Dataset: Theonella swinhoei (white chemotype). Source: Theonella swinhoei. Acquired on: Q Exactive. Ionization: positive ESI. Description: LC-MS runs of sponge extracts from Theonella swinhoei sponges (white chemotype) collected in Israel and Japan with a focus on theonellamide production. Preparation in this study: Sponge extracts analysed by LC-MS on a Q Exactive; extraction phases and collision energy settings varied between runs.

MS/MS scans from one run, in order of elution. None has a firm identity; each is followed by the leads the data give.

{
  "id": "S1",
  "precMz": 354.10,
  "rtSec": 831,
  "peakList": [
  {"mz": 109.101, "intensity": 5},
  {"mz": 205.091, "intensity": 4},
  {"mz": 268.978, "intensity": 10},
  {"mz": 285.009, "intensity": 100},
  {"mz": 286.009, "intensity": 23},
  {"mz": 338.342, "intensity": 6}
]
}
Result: Reads as siloxane background ion. (p = 0.95)

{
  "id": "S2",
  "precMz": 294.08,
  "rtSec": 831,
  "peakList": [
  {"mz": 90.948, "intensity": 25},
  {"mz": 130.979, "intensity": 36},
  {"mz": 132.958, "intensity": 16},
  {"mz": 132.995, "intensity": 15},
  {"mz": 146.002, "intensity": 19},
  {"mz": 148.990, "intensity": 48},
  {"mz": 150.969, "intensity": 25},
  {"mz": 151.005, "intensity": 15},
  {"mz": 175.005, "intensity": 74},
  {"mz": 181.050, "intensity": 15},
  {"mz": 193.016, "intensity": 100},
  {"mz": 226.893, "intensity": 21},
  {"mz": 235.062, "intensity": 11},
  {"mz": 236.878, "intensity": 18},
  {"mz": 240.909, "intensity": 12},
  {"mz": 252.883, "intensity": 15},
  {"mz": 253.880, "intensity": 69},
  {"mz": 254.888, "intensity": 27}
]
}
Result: Probably not a sample metabolite as such: iron adduct ion, FeC14H19N2Na+. (p = 0.71)

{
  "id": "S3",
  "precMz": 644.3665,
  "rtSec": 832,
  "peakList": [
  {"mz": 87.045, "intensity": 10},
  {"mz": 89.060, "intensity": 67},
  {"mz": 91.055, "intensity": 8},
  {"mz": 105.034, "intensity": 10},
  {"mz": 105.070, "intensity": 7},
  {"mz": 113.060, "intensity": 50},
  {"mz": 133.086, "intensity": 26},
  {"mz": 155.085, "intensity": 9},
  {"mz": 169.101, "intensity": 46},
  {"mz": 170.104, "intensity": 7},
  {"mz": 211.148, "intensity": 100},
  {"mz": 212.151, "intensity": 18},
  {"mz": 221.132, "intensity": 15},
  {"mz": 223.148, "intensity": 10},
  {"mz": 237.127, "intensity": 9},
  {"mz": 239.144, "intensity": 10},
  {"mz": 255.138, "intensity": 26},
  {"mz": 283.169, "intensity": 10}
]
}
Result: Small ions: 113.060 C6H9O2+, 105.070 C8H9+, 91.055 C7H7+, 89.060 C4H9O2+, 87.045 C4H7O2+. Often a marker: 89.060 (polyethylene glycol unit); isomers are possible.

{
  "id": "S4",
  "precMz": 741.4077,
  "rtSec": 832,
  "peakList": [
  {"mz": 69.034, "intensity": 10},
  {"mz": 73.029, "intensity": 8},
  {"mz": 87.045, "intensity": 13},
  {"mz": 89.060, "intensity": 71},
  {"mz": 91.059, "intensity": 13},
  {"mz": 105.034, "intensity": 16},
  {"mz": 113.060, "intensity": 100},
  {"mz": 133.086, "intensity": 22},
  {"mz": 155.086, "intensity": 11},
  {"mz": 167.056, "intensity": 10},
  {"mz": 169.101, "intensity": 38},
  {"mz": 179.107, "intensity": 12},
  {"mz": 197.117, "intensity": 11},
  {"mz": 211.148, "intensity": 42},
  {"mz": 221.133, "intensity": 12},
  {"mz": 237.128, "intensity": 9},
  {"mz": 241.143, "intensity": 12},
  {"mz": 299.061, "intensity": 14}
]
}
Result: Small ions: 155.086 C12H11+, 113.060 C6H9O2+, 89.060 C4H9O2+, 87.045 C4H7O2+, 73.029 C3H5O2+, 69.034 C4H5O+. Often a marker: 89.060 (polyethylene glycol unit); isomers are possible.

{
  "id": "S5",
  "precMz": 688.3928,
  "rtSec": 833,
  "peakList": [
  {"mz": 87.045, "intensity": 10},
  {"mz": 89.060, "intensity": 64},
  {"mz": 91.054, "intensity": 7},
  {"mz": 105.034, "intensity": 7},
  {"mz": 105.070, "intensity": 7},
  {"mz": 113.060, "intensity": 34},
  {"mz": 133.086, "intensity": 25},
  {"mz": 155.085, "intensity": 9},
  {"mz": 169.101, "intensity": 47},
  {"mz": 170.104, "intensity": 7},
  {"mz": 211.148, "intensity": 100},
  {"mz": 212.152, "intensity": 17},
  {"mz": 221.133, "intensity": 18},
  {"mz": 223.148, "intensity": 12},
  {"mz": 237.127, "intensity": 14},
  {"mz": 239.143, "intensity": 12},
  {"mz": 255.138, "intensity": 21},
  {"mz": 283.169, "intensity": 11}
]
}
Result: Small ions: 113.060 C6H9O2+, 105.070 C8H9+, 91.054 C7H7+, 89.060 C4H9O2+, 87.045 C4H7O2+. Often a marker: 89.060 (polyethylene glycol unit); isomers are possible.

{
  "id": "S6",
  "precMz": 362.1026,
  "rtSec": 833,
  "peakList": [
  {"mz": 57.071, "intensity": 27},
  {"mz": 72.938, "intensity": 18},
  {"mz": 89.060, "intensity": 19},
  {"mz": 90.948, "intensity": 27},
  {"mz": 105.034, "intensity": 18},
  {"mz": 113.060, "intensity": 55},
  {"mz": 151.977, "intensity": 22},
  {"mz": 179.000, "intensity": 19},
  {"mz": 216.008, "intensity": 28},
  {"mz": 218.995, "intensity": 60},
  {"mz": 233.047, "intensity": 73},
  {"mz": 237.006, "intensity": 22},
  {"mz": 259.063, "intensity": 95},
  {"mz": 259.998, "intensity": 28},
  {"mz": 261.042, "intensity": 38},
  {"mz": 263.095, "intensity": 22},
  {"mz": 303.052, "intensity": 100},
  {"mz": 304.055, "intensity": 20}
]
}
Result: Probably not a sample metabolite as such: iron adduct ion, FeC15H25NO4Na+. (p = 0.56)

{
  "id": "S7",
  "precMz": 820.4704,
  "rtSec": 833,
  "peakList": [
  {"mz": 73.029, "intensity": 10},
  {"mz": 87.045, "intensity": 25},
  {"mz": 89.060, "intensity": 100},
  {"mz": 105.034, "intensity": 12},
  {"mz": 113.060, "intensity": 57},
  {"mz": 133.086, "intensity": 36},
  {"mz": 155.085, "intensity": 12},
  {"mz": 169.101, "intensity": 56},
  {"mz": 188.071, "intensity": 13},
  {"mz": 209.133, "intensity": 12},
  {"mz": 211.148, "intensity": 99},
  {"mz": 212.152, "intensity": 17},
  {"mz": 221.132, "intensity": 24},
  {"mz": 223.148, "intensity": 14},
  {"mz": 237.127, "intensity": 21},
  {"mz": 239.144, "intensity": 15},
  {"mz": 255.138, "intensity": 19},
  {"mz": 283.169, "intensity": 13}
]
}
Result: Small ions: 113.060 C6H9O2+, 89.060 C4H9O2+, 87.045 C4H7O2+, 73.029 C3H5O2+. Often a marker: 89.060 (polyethylene glycol unit); isomers are possible.

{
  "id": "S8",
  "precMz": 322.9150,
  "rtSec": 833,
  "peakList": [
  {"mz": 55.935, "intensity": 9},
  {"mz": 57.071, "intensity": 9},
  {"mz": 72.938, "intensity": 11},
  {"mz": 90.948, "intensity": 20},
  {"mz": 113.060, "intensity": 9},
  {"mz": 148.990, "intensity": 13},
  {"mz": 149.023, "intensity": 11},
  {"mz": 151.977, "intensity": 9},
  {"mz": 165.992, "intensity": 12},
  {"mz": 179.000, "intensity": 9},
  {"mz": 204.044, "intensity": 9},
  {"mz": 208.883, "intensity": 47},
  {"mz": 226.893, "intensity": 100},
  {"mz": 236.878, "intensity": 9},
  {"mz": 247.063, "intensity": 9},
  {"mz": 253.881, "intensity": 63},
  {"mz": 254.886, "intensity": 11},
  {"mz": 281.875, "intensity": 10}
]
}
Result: Small ions: 113.060 C6H9O2+.

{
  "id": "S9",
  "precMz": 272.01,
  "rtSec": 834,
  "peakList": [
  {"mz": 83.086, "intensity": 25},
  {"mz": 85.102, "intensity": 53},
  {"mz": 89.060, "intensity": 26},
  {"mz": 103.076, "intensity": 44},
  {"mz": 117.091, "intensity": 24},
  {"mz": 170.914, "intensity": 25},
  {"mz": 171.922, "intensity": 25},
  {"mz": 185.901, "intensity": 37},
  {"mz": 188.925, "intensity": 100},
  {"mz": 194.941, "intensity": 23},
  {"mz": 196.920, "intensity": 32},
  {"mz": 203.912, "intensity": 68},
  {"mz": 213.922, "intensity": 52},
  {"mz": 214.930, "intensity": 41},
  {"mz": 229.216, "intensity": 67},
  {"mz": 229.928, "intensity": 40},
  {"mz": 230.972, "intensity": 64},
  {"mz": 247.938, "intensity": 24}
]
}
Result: No annotation.

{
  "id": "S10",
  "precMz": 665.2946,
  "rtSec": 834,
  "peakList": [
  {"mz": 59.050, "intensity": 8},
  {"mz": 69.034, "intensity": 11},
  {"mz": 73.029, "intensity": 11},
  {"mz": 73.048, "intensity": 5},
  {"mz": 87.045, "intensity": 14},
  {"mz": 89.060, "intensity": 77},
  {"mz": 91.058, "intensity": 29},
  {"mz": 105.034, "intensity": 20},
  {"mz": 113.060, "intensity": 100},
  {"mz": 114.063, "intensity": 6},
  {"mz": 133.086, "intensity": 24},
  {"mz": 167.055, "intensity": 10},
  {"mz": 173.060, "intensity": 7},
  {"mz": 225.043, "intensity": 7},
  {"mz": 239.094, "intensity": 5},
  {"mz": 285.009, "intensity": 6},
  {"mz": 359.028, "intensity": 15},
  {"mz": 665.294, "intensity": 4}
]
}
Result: Small ions: 113.060 C6H9O2+, 89.060 C4H9O2+, 87.045 C4H7O2+, 73.029 C3H5O2+, 69.034 C4H5O+, 59.050 C3H7O+. Often a marker: 89.060 (polyethylene glycol unit); isomers are possible.

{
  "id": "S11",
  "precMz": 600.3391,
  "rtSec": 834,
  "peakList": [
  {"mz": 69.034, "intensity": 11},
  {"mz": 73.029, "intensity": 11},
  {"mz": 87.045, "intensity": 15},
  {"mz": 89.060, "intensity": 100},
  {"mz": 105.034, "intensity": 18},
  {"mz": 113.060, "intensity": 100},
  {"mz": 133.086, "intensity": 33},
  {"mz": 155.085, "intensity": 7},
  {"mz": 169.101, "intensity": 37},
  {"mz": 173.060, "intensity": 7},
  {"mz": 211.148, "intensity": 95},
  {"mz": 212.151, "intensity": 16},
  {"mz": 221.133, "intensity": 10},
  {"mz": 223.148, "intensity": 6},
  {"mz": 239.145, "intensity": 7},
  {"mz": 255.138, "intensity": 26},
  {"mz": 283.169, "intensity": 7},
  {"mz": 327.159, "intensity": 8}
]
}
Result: Small ions: 113.060 C6H9O2+, 89.060 C4H9O2+, 87.045 C4H7O2+, 73.029 C3H5O2+, 69.034 C4H5O+. Often a marker: 89.060 (polyethylene glycol unit); isomers are possible.

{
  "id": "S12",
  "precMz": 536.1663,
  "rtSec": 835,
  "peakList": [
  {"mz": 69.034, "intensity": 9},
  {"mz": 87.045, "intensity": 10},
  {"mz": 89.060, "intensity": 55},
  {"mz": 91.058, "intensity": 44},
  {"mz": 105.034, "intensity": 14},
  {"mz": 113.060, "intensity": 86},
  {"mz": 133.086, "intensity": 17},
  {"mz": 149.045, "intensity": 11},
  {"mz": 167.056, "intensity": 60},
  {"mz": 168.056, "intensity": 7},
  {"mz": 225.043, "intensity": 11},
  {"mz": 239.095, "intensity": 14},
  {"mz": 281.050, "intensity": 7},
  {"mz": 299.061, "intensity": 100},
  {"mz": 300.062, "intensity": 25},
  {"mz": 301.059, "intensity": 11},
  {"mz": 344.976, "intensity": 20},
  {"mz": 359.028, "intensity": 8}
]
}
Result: Small ions: 168.056 C10H6N3+, 149.045 C5H9O5+, 113.060 C6H9O2+, 89.060 C4H9O2+, 87.045 C4H7O2+, 69.034 C4H5O+. Often a marker: 89.060 (polyethylene glycol unit); isomers are possible.

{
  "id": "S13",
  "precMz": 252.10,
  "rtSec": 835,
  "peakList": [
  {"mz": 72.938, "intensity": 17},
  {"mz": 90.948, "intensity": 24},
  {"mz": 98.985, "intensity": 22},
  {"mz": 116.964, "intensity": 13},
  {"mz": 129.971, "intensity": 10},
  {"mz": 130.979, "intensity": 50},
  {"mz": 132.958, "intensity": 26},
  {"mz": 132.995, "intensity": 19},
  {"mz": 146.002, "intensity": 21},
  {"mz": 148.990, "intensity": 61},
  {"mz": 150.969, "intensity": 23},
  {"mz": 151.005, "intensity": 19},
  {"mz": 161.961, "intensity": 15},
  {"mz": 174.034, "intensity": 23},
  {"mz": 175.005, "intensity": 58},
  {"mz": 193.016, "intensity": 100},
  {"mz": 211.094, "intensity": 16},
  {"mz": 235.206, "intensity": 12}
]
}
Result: Probably not a sample metabolite as such: iron adduct ion, FeC7H22N3O3+. (p = 0.85)

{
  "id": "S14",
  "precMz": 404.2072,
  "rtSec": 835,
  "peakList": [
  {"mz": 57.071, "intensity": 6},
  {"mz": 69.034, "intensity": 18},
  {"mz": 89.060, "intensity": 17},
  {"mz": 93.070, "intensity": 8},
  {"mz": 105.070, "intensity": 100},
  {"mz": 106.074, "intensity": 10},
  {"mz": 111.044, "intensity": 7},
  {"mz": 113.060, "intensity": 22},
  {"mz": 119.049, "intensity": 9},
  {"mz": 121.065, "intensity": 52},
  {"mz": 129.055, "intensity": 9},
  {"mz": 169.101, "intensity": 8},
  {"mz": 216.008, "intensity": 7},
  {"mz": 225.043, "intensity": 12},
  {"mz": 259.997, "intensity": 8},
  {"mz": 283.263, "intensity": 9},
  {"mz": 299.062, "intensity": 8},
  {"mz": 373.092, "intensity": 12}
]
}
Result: Small ions: 169.101 C13H13+, 129.055 C6H9O3+, 121.065 C8H9O+, 113.060 C6H9O2+, 111.044 C6H7O2+, 105.070 C8H9+, 93.070 C7H9+, 89.060 C4H9O2+, 69.034 C4H5O+, 57.071 C4H9+. Often a marker: 89.060 (polyethylene glycol unit); isomers are possible. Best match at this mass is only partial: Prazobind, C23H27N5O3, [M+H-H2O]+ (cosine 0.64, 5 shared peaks).

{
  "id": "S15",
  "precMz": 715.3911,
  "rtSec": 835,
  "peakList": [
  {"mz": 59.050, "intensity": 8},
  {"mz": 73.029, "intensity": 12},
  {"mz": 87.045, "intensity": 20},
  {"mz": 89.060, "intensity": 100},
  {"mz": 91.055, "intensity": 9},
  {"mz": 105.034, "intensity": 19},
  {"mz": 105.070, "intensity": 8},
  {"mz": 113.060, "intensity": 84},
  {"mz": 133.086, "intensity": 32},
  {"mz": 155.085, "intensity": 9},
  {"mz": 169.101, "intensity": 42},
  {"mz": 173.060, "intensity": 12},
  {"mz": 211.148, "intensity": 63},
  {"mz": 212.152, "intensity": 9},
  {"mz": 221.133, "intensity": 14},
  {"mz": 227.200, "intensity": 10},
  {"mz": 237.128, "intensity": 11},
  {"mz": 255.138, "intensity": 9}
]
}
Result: Small ions: 113.060 C6H9O2+, 105.070 C8H9+, 91.055 C7H7+, 89.060 C4H9O2+, 87.045 C4H7O2+, 73.029 C3H5O2+, 59.050 C3H7O+. Often a marker: 89.060 (polyethylene glycol unit); isomers are possible.

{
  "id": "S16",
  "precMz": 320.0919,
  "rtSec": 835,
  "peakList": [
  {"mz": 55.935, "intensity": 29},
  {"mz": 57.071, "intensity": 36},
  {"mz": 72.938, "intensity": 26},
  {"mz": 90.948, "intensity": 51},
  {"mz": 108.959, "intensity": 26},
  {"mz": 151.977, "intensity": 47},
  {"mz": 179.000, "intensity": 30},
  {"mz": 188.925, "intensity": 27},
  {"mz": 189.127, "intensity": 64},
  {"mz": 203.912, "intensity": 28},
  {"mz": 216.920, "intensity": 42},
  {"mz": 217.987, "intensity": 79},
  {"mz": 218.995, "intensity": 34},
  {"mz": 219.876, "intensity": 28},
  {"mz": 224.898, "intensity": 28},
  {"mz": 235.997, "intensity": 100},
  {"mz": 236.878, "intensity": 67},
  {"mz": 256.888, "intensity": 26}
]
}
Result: Probably not a sample metabolite as such: iron adduct ion, FeC13H23NO3Na+. (p = 0.71)

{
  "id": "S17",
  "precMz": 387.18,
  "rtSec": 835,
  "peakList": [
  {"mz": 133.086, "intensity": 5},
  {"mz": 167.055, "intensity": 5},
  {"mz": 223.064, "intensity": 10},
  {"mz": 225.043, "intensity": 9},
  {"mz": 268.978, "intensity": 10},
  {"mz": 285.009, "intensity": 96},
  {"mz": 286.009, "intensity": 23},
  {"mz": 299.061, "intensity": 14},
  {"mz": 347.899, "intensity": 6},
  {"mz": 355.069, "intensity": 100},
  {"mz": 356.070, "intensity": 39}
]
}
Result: Reads as siloxane background ion. (p = 0.95)

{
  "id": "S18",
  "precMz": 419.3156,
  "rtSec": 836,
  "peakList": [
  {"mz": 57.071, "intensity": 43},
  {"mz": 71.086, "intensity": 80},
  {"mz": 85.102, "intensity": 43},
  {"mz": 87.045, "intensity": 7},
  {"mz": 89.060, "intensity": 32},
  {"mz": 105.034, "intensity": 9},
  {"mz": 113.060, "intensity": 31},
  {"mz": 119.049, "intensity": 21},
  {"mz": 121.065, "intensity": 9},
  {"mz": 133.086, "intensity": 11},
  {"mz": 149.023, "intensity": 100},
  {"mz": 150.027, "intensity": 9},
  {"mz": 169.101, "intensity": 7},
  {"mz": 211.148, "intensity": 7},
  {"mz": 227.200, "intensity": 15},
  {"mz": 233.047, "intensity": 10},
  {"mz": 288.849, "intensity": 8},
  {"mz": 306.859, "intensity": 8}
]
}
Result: Small ions: 133.086 C6H13O3+, 121.065 C8H9O+, 113.060 C6H9O2+, 89.060 C4H9O2+, 87.045 C4H7O2+, 85.102 C6H13+, 71.086 C5H11+. Often a marker: 89.060 (polyethylene glycol unit); isomers are possible.

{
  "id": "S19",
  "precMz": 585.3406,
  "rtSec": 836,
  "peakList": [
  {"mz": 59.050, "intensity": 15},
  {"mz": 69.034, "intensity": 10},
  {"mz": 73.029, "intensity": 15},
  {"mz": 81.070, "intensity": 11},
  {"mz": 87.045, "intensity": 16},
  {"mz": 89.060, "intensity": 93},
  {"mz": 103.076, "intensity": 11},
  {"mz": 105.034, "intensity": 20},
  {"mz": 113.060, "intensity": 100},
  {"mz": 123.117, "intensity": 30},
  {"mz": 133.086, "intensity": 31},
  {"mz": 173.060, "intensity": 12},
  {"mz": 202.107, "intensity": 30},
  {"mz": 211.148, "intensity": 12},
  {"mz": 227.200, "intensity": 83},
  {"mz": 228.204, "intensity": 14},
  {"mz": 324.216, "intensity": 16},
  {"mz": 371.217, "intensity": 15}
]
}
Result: Small ions: 123.117 C9H15+, 113.060 C6H9O2+, 103.076 C5H11O2+, 89.060 C4H9O2+, 87.045 C4H7O2+, 81.070 C6H9+, 73.029 C3H5O2+, 69.034 C4H5O+, 59.050 C3H7O+. Often a marker: 89.060 (polyethylene glycol unit); isomers are possible.

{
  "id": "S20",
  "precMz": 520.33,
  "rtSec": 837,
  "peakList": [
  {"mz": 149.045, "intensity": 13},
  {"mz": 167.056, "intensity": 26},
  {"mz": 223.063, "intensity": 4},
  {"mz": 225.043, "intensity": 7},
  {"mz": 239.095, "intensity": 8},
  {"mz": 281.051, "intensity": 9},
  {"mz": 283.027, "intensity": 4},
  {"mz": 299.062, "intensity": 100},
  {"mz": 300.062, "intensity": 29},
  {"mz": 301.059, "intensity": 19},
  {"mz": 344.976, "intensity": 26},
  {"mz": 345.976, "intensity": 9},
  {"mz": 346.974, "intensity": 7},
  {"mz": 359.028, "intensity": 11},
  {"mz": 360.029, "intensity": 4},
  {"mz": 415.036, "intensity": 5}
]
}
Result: Reads as siloxane background ion. (p = 0.95)

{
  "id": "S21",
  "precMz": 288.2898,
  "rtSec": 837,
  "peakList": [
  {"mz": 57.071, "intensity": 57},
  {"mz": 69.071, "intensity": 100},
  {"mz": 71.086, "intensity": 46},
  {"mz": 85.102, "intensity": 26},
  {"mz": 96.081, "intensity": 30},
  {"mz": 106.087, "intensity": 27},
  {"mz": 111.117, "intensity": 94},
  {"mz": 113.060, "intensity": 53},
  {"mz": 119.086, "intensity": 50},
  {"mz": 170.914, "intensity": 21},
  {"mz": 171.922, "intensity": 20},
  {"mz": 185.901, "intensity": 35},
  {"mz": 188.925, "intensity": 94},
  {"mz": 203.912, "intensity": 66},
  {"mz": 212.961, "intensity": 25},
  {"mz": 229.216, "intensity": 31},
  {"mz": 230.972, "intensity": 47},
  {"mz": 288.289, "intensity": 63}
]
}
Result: Small ions: 106.087 C4H12NO2+, 85.102 C6H13+, 71.086 C5H11+, 69.071 C5H9+, 57.071 C4H9+.

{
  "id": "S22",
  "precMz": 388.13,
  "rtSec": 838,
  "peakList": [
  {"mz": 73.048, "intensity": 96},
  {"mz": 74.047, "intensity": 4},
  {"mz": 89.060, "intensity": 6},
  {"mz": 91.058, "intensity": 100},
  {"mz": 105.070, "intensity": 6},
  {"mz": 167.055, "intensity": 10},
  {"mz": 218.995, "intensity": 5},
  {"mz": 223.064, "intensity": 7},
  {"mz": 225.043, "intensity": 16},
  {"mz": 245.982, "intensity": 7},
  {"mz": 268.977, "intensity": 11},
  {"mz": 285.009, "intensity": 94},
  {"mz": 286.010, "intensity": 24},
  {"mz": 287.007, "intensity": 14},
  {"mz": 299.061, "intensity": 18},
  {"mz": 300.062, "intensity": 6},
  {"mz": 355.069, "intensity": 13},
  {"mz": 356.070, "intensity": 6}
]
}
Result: Reads as siloxane background ion. (p = 0.95)

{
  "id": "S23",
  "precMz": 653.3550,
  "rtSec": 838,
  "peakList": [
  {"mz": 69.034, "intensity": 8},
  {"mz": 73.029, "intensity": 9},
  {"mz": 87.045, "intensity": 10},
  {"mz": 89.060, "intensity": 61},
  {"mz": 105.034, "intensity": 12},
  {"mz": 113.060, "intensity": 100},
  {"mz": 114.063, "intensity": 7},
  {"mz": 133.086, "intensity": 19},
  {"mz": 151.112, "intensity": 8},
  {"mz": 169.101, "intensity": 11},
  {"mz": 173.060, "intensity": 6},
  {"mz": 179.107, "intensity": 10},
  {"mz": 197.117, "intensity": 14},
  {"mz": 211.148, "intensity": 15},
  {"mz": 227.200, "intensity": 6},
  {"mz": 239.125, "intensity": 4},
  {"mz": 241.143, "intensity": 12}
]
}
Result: Small ions: 169.101 C13H13+, 113.060 C6H9O2+, 89.060 C4H9O2+, 87.045 C4H7O2+, 73.029 C3H5O2+, 69.034 C4H5O+. Often a marker: 89.060 (polyethylene glycol unit); isomers are possible.

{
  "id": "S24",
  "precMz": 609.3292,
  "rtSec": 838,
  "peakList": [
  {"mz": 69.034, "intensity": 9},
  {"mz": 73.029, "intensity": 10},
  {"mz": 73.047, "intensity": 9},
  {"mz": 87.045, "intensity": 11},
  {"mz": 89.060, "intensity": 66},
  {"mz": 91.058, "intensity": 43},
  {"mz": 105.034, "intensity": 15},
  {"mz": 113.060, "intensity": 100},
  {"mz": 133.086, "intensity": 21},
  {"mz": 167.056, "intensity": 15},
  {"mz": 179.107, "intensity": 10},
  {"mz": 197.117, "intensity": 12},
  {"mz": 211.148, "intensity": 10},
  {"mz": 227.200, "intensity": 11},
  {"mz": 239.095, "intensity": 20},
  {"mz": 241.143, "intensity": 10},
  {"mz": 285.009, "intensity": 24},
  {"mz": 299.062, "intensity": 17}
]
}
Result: Small ions: 133.086 C6H13O3+, 113.060 C6H9O2+, 89.060 C4H9O2+, 87.045 C4H7O2+, 73.029 C3H5O2+, 69.034 C4H5O+. Often a marker: 133.086 (polyethylene glycol unit), 89.060 (polyethylene glycol unit); isomers are possible.

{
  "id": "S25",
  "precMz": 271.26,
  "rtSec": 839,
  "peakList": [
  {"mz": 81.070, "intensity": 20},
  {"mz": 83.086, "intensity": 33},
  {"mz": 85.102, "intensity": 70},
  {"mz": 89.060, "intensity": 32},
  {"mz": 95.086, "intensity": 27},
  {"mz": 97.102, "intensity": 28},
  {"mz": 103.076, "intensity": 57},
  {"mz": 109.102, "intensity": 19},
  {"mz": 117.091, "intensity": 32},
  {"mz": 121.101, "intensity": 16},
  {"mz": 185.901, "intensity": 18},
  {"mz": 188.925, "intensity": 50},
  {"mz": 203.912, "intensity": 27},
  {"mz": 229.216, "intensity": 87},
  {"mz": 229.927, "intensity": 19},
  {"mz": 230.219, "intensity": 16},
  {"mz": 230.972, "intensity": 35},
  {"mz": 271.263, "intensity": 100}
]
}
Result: Not annotated.
